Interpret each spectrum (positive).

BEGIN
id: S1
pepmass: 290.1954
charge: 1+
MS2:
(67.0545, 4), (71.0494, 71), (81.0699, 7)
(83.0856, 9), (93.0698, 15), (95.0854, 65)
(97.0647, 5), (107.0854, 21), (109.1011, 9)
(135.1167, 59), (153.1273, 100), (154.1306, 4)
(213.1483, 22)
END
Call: Ion C14H28NO5+, likely [M+NH4]+ of C14H24O5; structure open. Estimated probability 0.83. It comes off at 4.5 min.
Peak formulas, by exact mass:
  67.0545 C5H7+
  71.0494 C4H7O+
  81.0699 C6H9+
  83.0856 C6H11+
  93.0698 C7H9+
  95.0854 C7H11+
  97.0647 C6H9O+
  107.0854 C8H11+
  109.1011 C8H13+
  135.1167 C10H15+
  153.1273 C10H17O+
  213.1483 C12H21O3+

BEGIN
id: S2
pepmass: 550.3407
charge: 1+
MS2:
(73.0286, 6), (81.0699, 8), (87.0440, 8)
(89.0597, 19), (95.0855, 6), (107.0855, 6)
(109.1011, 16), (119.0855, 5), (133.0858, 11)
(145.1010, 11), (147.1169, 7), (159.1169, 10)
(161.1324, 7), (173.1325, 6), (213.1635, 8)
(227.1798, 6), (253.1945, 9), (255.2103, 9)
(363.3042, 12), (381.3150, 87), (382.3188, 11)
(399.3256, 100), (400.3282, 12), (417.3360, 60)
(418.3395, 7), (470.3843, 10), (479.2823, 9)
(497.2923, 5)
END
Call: Ion C27H52NO8S+, likely [M+NH4]+ of C27H48O8S; structure open. It comes off at 4.5 min.

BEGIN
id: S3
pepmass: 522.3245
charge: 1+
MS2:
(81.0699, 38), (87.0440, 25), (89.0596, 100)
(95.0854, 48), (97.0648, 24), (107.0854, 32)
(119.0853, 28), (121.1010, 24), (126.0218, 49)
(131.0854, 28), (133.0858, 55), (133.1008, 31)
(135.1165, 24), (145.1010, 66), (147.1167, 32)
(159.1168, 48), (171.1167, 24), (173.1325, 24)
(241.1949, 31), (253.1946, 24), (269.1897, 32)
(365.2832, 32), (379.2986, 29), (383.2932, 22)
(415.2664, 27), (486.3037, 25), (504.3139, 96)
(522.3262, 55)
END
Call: Ion formula probably C29H48NO5S+. Estimated probability 0.78. It comes off at 4.5 min.
Peak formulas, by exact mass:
  81.0699 C6H9+
  87.0440 C4H7O2+
  95.0854 C7H11+
  97.0648 C6H9O+
  107.0854 C8H11+
  119.0853 C9H11+
  121.1010 C9H13+
  126.0218 C2H8NO3S+
  131.0854 C10H11+
  135.1165 C10H15+
  145.1010 C11H13+
  147.1167 C11H15+
  159.1168 C12H15+
  171.1167 C13H15+
  173.1325 C13H17+
  241.1949 C18H25+
  253.1946 C19H25+
  269.1897 C19H25O+
  365.2832 C26H37O+
  379.2986 C27H39O+
  383.2932 C26H39O2+
  415.2664 C26H39O2S+
  486.3037 C29H44NO3S+
  504.3139 C29H46NO4S+
  522.3262 C29H48NO5S+ (precursor)

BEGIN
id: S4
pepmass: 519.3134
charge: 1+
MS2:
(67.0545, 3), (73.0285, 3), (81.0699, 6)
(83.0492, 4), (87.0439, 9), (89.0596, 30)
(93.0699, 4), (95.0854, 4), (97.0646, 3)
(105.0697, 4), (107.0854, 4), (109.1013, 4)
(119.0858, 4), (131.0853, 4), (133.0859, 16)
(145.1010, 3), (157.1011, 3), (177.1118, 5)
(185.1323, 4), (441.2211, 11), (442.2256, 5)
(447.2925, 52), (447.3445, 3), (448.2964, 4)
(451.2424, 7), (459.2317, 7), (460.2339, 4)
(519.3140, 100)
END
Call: Ion C24H48NaO10+, likely [M+Na]+ of C24H48O10; structure open. Estimated probability 0.90. It comes off at 4.6 min.
Ranked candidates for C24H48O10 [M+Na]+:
  CCCCCCCOCCOCCOCCOCCOCCOCCOCCOCCC(=O)O, p=0.28
  CCCCCCCCCCCC(=O)OCC(O)COCC(O)COCC(O)COCC(O)CO, p=0.05
  CCCCCCC(OCC(O)CO)C(O)C(O)C(CCCCCCCC(=O)O)OCC(O)CO, p=0.04
  other, p=0.63
Peak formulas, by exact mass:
  67.0545 C5H7+
  73.0285 C3H5O2+
  81.0699 C6H9+
  83.0492 C5H7O+
  87.0439 C4H7O2+
  89.0596 C4H9O2+
  93.0699 C7H9+
  95.0854 C7H11+
  97.0646 C6H9O+
  105.0697 C8H9+
  107.0854 C8H11+
  109.1013 C8H13+
  119.0858 C9H11+
  131.0853 C10H11+
  145.1010 C11H13+
  157.1011 C12H13+
  177.1118 C8H17O4+
  185.1323 C14H17+
  447.2925 C21H44NaO8+
  519.3140 C24H48NaO10+ (precursor)

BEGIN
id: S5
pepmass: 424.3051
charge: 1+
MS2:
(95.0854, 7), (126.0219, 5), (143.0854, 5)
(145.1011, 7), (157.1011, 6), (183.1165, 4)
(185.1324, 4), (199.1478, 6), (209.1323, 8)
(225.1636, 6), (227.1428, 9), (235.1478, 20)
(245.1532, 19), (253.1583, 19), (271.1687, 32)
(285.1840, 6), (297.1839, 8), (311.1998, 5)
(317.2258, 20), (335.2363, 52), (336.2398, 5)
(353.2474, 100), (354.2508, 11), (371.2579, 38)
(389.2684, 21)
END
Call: Tentatively 7-Ketodeoxycholic acid, CC(CCC(=O)O)C1CCC2C3C(=O)CC4CC(O)CCC4(C)C3CC(O)C12C (C24H38O5, [M+NH4]+). Class: Steroids and steroid derivatives. Estimated probability 0.67. It comes off at 4.6 min.
Ranked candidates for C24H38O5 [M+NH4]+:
  7-Ketodeoxycholic acid, CC(CCC(=O)O)C1CCC2C3C(=O)CC4CC(O)CCC4(C)C3CC(O)C12C, p=0.67
  other, p=0.33
Peak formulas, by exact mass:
  95.0854 C7H11+
  143.0854 C11H11+
  145.1011 C11H13+
  157.1011 C12H13+
  183.1165 C14H15+
  185.1324 C14H17+
  199.1478 C15H19+
  209.1323 C16H17+
  225.1636 C17H21+
  227.1428 C16H19O+
  311.1998 C21H27O2+
  335.2363 C24H31O+
  353.2474 C24H33O2+
  371.2579 C24H35O3+
  389.2684 C24H37O4+

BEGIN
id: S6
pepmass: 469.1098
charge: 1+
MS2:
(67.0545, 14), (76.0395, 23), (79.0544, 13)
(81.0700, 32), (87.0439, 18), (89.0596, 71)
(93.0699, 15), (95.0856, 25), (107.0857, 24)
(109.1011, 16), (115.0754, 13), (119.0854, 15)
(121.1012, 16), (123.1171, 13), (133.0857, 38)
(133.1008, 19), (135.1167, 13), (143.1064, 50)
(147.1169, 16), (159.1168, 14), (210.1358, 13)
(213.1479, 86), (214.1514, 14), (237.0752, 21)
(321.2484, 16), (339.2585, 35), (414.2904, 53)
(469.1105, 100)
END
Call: Fragments with one fitting formula: 159.1168 C12H15+, 147.1169 C11H15+, 143.1064 C8H15O2+, 135.1167 C10H15+, 123.1171 C9H15+, 121.1012 C9H13+, 119.0854 C9H11+, 115.0754 C6H11O2+, 109.1011 C8H13+, 107.0857 C8H11+, 95.0856 C7H11+, 93.0699 C7H9+, 89.0596 C4H9O2+, 87.0439 C4H7O2+, 81.0700 C6H9+, 79.0544 C6H7+, 76.0395 C2H6NO2+, 67.0545 C5H7+. Often a marker: 89.0596 (polyethylene glycol unit); isomers are possible. It comes off at 4.5 min.

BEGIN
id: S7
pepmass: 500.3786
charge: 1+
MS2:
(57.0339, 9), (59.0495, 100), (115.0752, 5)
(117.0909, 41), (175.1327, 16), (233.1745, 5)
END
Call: [M+NH4]+ of C24H50O9, probably PPG (8), CC(O)COC(C)COC(C)COC(C)COC(C)COC(C)COC(C)COC(C)CO. Estimated probability 0.72. It comes off at 4.5 min.
Ranked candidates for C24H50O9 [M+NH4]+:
  PPG (8), CC(O)COC(C)COC(C)COC(C)COC(C)COC(C)COC(C)COC(C)CO, p=0.72
  CC(O)COC(C)COC(C)COC(C)COCC(C)OCC(C)OCC(C)OCC(C)O, p=0.06
  other, p=0.22
Peak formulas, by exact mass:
  57.0339 C3H5O+
  59.0495 C3H7O+
  115.0752 C6H11O2+
  117.0909 C6H13O2+
  175.1327 C9H19O3+
  233.1745 C12H25O4+

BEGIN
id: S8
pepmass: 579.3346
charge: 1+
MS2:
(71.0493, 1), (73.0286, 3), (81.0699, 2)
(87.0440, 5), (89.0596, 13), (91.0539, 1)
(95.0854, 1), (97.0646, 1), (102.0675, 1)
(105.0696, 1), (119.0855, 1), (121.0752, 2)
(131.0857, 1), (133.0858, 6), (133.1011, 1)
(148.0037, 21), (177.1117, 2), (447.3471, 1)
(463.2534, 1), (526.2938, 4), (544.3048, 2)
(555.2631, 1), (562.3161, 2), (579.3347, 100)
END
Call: Composition C26H52NaO12+; not identified further. This ion alone may not settle the call. Estimated probability 0.98. It comes off at 4.5 min.
Peak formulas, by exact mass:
  71.0493 C4H7O+
  73.0286 C3H5O2+
  81.0699 C6H9+
  87.0440 C4H7O2+
  89.0596 C4H9O2+
  91.0539 C7H7+
  95.0854 C7H11+
  97.0646 C6H9O+
  105.0696 C8H9+
  119.0855 C9H11+
  131.0857 C10H11+
  177.1117 C8H17O4+
  579.3347 C26H52NaO12+ (precursor)

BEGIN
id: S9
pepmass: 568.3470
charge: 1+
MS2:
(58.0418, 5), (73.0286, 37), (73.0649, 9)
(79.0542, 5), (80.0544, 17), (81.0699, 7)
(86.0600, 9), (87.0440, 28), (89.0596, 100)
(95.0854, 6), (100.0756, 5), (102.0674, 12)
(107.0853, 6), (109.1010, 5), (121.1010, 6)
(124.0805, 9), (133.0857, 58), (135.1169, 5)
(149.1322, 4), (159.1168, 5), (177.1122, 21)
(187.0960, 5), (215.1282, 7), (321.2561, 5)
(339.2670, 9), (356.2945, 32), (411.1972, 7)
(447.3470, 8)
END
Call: Ion C30H50NO9+, likely [M+H]+ of C30H49NO9; structure open. Estimated probability 0.76. It comes off at 4.6 min.
Ranked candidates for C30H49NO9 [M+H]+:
  CC(CCC(N)=O)C1CCC2C3C(O)CC4CC(OC5OC(C(=O)O)C(O)C(O)C5O)CCC4(C)C3CCC12C (in silico), p=0.12
  other, p=0.88
Peak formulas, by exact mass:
  73.0286 C3H5O2+
  73.0649 C4H9O+
  79.0542 C6H7+
  81.0699 C6H9+
  86.0600 C4H8NO+
  87.0440 C4H7O2+
  89.0596 C4H9O2+
  95.0854 C7H11+
  100.0756 C5H10NO+
  107.0853 C8H11+
  109.1010 C8H13+
  121.1010 C9H13+
  135.1169 C10H15+
  149.1322 C11H17+
  159.1168 C12H15+
  177.1122 C8H17O4+
  187.0960 C9H15O4+
  215.1282 C11H19O4+
  339.2670 C24H35O+
  356.2945 C24H38NO+
  447.3470 C28H47O4+

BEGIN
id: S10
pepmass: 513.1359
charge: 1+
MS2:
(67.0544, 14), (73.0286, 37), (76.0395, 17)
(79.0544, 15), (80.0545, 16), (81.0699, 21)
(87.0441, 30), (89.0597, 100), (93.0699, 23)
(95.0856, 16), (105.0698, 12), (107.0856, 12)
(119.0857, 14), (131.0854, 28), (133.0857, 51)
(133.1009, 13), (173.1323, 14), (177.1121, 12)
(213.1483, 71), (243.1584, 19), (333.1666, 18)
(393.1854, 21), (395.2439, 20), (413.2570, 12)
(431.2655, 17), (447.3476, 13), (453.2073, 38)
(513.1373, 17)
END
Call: Fragments with one fitting formula: 173.1323 C13H17+, 131.0854 C10H11+, 119.0857 C9H11+, 107.0856 C8H11+, 105.0698 C8H9+, 95.0856 C7H11+, 93.0699 C7H9+, 89.0597 C4H9O2+, 87.0441 C4H7O2+, 81.0699 C6H9+, 79.0544 C6H7+, 76.0395 C2H6NO2+, 73.0286 C3H5O2+, 67.0544 C5H7+. Often a marker: 89.0597 (polyethylene glycol unit); isomers are possible. It comes off at 4.5 min.

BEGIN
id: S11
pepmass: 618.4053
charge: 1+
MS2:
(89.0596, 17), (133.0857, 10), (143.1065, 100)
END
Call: [M+NH4]+ of C28H56O13, probably CCCCCC(=O)OCCOCCOCCOCCOCCOCCOCCOCCOCCOCCOCCO. Estimated probability 0.72. It comes off at 4.6 min.
Ranked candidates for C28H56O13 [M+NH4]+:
  CCCCCC(=O)OCCOCCOCCOCCOCCOCCOCCOCCOCCOCCOCCO, p=0.72
  CCC(C)(C)C(=O)OCCOCCOCCOCCOCCOCCOCCOCCOCCOCCOCCO, p=0.03
  other, p=0.25
Peak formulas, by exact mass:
  89.0596 C4H9O2+
  143.1065 C8H15O2+

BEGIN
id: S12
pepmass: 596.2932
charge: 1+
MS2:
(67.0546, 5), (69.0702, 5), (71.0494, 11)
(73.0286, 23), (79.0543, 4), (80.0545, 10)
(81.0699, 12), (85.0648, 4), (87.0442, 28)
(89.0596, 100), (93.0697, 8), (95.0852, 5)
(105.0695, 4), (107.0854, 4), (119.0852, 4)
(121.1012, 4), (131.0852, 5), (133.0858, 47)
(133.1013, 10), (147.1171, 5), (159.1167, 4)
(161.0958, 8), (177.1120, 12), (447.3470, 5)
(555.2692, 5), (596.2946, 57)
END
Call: Fragments with one fitting formula: 131.0852 C10H11+, 95.0852 C7H11+, 93.0697 C7H9+, 89.0596 C4H9O2+, 87.0442 C4H7O2+, 81.0699 C6H9+, 73.0286 C3H5O2+, 71.0494 C4H7O+. Often a marker: 89.0596 (polyethylene glycol unit); isomers are possible. It comes off at 4.6 min.

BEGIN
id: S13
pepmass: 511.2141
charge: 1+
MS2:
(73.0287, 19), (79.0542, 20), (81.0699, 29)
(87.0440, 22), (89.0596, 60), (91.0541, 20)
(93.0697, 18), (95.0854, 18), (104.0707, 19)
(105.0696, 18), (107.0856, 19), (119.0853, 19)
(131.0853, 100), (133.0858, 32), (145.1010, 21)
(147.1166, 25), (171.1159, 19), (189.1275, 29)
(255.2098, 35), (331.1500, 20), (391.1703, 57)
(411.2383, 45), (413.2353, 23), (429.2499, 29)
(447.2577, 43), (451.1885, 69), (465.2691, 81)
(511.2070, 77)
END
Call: Precursor loses C6H12O6 to 331.1500. Fragments with one fitting formula: 171.1159 C13H15+, 147.1166 C11H15+, 145.1010 C11H13+, 131.0853 C10H11+, 119.0853 C9H11+, 107.0856 C8H11+, 105.0696 C8H9+, 104.0707 C4H10NO2+, 95.0854 C7H11+, 93.0697 C7H9+, 91.0541 C7H7+, 89.0596 C4H9O2+, 87.0440 C4H7O2+, 81.0699 C6H9+, 79.0542 C6H7+, 73.0287 C3H5O2+. Often a marker: 91.0541 (benzyl or tropylium), 89.0596 (polyethylene glycol unit); isomers are possible. It comes off at 4.6 min.

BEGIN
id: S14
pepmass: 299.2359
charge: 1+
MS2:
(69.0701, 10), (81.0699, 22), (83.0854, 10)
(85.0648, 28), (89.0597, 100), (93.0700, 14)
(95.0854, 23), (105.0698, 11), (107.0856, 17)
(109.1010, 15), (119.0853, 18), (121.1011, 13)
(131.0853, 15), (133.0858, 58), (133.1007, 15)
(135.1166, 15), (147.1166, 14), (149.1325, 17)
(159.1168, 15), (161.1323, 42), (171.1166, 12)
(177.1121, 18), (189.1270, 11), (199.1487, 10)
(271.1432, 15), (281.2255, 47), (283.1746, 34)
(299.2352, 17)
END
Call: Ion formula probably C21H31O+. Estimated probability 0.88. It comes off at 4.5 min.
Ranked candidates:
  5beta-pregnan-3,20-dione, CC(=O)C1CCC2C3CCC4CC(=O)CCC4(C)C3CCC12C as [M+H-H2O]+, p=0.25
  CC(=O)C1CCC2C3C=CC4=CCCCC4(C)C3CCC12C as [M+H]+, p=0.13
  C=C1CCCCC1=CC=C1CCCC2(C)C(C(C)=O)CCC12 as [M+H]+, p=0.08
  other, p=0.54
Peak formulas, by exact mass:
  69.0701 C5H9+
  81.0699 C6H9+
  83.0854 C6H11+
  85.0648 C5H9O+
  93.0700 C7H9+
  95.0854 C7H11+
  105.0698 C8H9+
  107.0856 C8H11+
  109.1010 C8H13+
  119.0853 C9H11+
  121.1011 C9H13+
  131.0853 C10H11+
  135.1166 C10H15+
  147.1166 C11H15+
  149.1325 C11H17+
  159.1168 C12H15+
  161.1323 C12H17+
  171.1166 C13H15+
  189.1270 C13H17O+
  199.1487 C15H19+
  281.2255 C21H29+
  299.2352 C21H31O+ (precursor)

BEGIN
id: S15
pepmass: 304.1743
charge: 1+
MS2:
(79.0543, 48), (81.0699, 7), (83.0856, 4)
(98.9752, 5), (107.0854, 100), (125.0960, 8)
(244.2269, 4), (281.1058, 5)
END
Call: Ion C14H26NO6+, likely [M+NH4]+ of C14H22O6; structure open. Class: Carboxylic acids and derivatives. Estimated probability 0.90. It comes off at 4.5 min.
Peak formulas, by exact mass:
  79.0543 C6H7+
  81.0699 C6H9+
  83.0856 C6H11+
  107.0854 C8H11+
  125.0960 C8H13O+

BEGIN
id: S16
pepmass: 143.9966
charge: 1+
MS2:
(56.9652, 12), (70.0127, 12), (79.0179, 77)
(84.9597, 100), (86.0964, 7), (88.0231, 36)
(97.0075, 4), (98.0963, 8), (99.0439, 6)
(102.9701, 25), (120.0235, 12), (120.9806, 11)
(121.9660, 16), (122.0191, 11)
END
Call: Fragments with one fitting formula: 79.0179 C5H3O+. It comes off at 4.5 min.

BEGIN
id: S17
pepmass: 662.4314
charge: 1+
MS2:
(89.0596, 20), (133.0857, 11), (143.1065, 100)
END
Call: [M+NH4]+ of C30H60O14, probably CCCCCC(=O)OCCOCCOCCOCCOCCOCCOCCOCCOCCOCCOCCOCCO. Estimated probability 0.74. It comes off at 4.6 min.
Ranked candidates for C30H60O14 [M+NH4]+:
  CCCCCC(=O)OCCOCCOCCOCCOCCOCCOCCOCCOCCOCCOCCOCCO, p=0.74
  other, p=0.26
Peak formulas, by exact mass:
  89.0596 C4H9O2+
  143.1065 C8H15O2+

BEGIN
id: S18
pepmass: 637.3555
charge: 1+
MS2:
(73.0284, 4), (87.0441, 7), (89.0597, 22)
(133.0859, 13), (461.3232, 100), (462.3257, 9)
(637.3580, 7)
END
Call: Ion formula probably C32H54NaO11+. This ion alone may not settle the call. Estimated probability 0.78. It comes off at 4.5 min.
Peak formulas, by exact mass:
  73.0284 C3H5O2+
  87.0441 C4H7O2+
  89.0597 C4H9O2+
  461.3232 C26H46NaO5+
  637.3580 C32H54NaO11+ (precursor)

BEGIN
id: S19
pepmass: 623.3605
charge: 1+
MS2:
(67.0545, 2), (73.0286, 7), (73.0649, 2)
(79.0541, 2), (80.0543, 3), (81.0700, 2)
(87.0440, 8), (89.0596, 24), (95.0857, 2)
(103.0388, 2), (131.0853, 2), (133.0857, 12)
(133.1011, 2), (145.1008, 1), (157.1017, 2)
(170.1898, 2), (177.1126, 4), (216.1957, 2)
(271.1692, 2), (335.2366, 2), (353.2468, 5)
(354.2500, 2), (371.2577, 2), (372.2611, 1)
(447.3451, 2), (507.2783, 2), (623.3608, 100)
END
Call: Tentatively CCCCCC(=O)OCCOCCOCCOCCOCCOCCOCCOCCOCCOCCOCCO (C28H56O13, [M+Na]+). This ion alone may not settle the call. Estimated probability 0.67. It comes off at 4.6 min.
Peak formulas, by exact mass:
  67.0545 C5H7+
  73.0286 C3H5O2+
  73.0649 C4H9O+
  79.0541 C6H7+
  81.0700 C6H9+
  87.0440 C4H7O2+
  89.0596 C4H9O2+
  95.0857 C7H11+
  103.0388 C4H7O3+
  131.0853 C10H11+
  145.1008 C11H13+
  157.1017 C12H13+
  177.1126 C8H17O4+
  271.1692 C18H23O2+
  335.2366 C24H31O+
  507.2783 C22H44NaO11+
  623.3608 C28H56NaO13+ (precursor)

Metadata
Sample origin: Homo sapiens
Acquired on: Q Exactive
Study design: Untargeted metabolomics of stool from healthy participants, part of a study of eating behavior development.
Sample metadata: clinical group: healthy; material: stool; extract: ethanol-water (9:1); method: C18 RP-UHPLC, Q Exactive, positive mode
Dataset: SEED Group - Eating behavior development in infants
Keywords: Metabolomics
